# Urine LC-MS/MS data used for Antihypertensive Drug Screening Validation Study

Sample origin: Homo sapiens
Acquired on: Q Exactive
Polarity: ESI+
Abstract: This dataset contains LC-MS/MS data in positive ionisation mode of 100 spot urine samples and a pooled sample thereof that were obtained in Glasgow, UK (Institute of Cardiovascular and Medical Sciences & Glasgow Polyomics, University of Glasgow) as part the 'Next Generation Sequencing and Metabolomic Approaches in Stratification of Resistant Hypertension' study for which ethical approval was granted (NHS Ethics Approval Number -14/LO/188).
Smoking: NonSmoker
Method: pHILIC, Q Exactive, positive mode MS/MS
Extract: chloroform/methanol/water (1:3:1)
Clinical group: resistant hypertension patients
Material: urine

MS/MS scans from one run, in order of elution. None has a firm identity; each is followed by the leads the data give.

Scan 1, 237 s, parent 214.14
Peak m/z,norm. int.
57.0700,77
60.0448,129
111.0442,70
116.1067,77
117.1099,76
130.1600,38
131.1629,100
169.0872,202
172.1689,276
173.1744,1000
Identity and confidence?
Small ions: 116.1067 C6H14NO+, 60.0448 C2H6NO+, 57.0700 C4H9+.

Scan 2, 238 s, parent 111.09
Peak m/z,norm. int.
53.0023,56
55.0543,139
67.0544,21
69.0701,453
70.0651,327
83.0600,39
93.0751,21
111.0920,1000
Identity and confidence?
Small ions: 83.0600 C4H7N2+, 70.0651 C4H8N+, 69.0701 C5H9+, 55.0543 C4H7+.

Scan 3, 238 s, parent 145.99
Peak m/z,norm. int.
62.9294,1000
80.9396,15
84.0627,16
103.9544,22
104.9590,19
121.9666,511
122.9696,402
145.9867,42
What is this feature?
Reads as inorganic or metal-containing ion.

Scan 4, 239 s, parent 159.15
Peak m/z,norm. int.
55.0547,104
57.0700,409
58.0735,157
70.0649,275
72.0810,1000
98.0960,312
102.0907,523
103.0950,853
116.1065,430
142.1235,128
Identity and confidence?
Small ions: 98.0960 C6H12N+, 72.0810 C4H10N+, 70.0649 C4H8N+, 57.0700 C4H9+, 55.0547 C4H7+.

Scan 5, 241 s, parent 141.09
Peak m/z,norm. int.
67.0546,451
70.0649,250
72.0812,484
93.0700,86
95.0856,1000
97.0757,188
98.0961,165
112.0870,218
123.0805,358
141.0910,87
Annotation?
Small ions: 123.0805 C8H11O+, 112.0870 C5H10N3+, 97.0757 C5H9N2+, 95.0856 C7H11+, 93.0700 C7H9+, 72.0812 C4H10N+, 70.0649 C4H8N+, 67.0546 C5H7+.

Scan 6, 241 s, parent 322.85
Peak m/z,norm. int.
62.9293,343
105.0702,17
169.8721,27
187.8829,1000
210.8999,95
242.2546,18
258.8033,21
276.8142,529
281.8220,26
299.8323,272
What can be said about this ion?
Reads as inorganic or metal-containing ion.

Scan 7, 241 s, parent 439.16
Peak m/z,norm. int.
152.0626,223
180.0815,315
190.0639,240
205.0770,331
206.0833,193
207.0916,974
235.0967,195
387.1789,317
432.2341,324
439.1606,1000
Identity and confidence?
Probably not a sample metabolite as such: calcium adduct ion, CaC15H31N2O10+.

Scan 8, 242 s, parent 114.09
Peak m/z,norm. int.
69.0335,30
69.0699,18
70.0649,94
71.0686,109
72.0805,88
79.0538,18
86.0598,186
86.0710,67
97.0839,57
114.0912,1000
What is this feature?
Small ions: 86.0710 C3H8N3+, 86.0598 C4H8NO+, 72.0805 C4H10N+, 70.0649 C4H8N+, 69.0699 C5H9+, 69.0335 C4H5O+.

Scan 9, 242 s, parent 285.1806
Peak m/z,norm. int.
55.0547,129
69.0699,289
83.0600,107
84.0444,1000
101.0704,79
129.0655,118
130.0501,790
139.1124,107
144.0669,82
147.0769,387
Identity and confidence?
Small ions: 147.0769 C5H11N2O3+, 139.1124 C9H15O+, 130.0501 C5H8NO3+, 129.0655 C5H9N2O2+, 84.0444 C4H6NO+, 83.0600 C4H7N2+, 69.0699 C5H9+, 55.0547 C4H7+.

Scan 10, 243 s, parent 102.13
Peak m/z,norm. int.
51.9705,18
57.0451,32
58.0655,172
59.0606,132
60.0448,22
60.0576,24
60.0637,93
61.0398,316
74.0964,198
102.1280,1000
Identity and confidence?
Small ions: 58.0655 C3H8N+.

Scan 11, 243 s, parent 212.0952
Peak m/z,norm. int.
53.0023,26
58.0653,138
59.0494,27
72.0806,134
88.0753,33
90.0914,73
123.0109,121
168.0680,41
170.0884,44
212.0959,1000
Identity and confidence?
Small ions: 90.0914 C4H12NO+, 88.0753 C4H10NO+, 72.0806 C4H10N+, 59.0494 C3H7O+, 58.0653 C3H8N+.

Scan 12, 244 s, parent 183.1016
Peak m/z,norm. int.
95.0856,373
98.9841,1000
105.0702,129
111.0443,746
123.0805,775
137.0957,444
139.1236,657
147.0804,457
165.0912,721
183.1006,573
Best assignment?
Small ions: 165.0912 C10H13O2+, 137.0957 C9H13O+, 123.0805 C8H11O+, 111.0443 C6H7O2+, 105.0702 C8H9+, 95.0856 C7H11+.

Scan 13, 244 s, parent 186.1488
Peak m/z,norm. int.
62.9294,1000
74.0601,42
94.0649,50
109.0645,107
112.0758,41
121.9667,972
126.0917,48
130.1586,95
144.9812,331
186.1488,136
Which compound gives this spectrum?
Small ions: 130.1586 C8H20N+.

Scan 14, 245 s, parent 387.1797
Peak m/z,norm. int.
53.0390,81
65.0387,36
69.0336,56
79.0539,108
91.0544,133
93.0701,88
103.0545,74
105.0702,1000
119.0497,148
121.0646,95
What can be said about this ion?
Small ions: 121.0646 C8H9O+, 105.0702 C8H9+, 103.0545 C8H7+, 93.0701 C7H9+, 91.0544 C7H7+, 79.0539 C6H7+, 69.0336 C4H5O+, 53.0390 C4H5+.

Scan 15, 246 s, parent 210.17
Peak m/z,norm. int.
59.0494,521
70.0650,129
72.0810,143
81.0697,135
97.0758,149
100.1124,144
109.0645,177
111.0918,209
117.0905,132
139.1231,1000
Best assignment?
Small ions: 139.1231 C8H15N2+, 111.0918 C6H11N2+, 97.0758 C5H9N2+.

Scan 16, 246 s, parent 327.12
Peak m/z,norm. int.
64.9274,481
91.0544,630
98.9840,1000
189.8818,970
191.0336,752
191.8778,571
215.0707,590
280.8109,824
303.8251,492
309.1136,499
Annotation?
Small ions: 91.0544 C7H7+.

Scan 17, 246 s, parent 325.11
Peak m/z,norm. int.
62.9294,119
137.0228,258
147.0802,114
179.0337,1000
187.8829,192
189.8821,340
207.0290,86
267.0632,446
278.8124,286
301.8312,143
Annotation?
Not annotated.

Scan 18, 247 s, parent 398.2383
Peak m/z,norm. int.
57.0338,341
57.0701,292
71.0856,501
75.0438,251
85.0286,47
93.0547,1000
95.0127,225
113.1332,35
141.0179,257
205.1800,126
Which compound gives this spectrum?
Small ions: 95.0127 C5H3O2+, 93.0547 C3H9O3+, 75.0438 C3H7O2+, 71.0856 C5H11+, 57.0701 C4H9+, 57.0338 C3H5O+.

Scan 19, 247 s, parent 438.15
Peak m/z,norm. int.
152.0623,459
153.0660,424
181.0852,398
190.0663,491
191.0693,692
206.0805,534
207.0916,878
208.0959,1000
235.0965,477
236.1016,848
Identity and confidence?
Tentative composition C22H22ClN6O2+. The selected precursor is its M+1 isotope peak.

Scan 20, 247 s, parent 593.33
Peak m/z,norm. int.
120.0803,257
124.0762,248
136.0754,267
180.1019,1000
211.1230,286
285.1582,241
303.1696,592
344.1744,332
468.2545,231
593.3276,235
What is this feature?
Small ions: 136.0754 C8H10NO+, 124.0762 C7H10NO+.

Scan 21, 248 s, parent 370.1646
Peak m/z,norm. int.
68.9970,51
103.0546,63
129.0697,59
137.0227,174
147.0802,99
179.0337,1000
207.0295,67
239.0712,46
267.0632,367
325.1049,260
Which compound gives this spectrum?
Small ions: 129.0697 C10H9+, 103.0546 C8H7+.

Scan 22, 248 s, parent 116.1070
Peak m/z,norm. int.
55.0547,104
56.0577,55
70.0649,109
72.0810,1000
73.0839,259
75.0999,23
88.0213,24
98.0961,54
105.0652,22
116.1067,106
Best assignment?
Small ions: 98.0961 C6H12N+, 72.0810 C4H10N+, 70.0649 C4H8N+, 55.0547 C4H7+.

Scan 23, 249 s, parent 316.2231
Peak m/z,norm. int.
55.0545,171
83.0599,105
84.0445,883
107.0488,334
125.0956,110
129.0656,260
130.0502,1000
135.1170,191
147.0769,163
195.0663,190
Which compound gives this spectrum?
Small ions: 147.0769 C5H11N2O3+, 135.1170 C10H15+, 130.0502 C5H8NO3+, 129.0656 C5H9N2O2+, 107.0488 C7H7O+, 84.0445 C4H6NO+, 83.0599 C4H7N2+, 55.0545 C4H7+.

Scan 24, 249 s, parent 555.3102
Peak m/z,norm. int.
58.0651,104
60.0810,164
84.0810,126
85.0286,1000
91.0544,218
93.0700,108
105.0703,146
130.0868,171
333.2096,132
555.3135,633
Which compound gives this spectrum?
Small ions: 130.0868 C6H12NO2+, 105.0703 C8H9+, 93.0700 C7H9+, 91.0544 C7H7+, 85.0286 C4H5O2+, 84.0810 C5H10N+, 60.0810 C3H10N+, 58.0651 C3H8N+.

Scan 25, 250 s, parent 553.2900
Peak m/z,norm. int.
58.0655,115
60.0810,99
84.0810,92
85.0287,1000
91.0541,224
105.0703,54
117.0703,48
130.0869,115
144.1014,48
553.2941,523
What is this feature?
Small ions: 130.0869 C6H12NO2+, 105.0703 C8H9+, 91.0541 C7H7+, 85.0287 C4H5O2+, 84.0810 C5H10N+, 60.0810 C3H10N+, 58.0655 C3H8N+.

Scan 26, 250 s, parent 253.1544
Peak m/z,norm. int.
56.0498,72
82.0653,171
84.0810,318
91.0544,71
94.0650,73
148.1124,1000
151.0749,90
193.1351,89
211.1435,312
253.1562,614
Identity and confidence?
Small ions: 148.1124 C10H14N+, 94.0650 C6H8N+, 91.0544 C7H7+, 84.0810 C5H10N+, 82.0653 C5H8N+, 56.0498 C3H6N+.

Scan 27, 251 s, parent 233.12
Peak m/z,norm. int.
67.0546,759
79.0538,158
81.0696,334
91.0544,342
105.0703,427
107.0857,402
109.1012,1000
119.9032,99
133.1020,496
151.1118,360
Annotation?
Small ions: 109.1012 C8H13+, 81.0696 C6H9+, 67.0546 C5H7+.

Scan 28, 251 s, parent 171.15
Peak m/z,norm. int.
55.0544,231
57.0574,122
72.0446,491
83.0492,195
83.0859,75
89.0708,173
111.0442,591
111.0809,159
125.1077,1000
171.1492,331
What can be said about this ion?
Small ions: 125.1077 C7H13N2+, 111.0809 C7H11O+, 89.0708 C3H9N2O+, 83.0859 C6H11+, 83.0492 C5H7O+, 72.0446 C3H6NO+, 55.0544 C4H7+.

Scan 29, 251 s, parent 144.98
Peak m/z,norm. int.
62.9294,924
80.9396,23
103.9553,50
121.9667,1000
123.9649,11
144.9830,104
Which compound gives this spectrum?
Reads as inorganic or metal-containing ion.

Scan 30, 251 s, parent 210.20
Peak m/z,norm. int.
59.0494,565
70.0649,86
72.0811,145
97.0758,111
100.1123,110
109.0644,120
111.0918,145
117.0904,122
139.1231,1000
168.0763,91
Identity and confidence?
Unassigned.
